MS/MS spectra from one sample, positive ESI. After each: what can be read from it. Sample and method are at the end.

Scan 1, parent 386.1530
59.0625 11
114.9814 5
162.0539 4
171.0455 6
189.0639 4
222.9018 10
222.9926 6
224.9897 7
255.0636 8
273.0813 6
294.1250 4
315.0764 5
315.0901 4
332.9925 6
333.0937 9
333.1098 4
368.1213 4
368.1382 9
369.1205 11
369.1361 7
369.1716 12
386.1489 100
Unassigned. RT 21 s.

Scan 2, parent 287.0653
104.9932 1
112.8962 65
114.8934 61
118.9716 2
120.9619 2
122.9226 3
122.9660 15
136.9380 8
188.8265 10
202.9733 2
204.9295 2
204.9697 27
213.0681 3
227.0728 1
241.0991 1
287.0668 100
Reads as inorganic or metal-containing ion. Estimated probability 0.80. RT 24 s.

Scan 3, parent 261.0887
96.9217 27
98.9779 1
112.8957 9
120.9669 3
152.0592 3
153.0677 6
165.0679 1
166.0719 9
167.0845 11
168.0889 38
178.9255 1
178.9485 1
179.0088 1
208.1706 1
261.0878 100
The ion is C13H18KO3+. This ion alone may not settle the call. RT 25 s.

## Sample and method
Species: Homo sapiens
Study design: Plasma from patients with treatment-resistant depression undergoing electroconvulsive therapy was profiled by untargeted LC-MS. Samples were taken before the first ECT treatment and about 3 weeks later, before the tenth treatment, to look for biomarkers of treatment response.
Sample metadata: treatment: electroconvulsive therapy; material: blood plasma; time: about 3 weeks, before tenth ECT; method: QTOF positive mode; clinical group: treatment-resistant depression
Data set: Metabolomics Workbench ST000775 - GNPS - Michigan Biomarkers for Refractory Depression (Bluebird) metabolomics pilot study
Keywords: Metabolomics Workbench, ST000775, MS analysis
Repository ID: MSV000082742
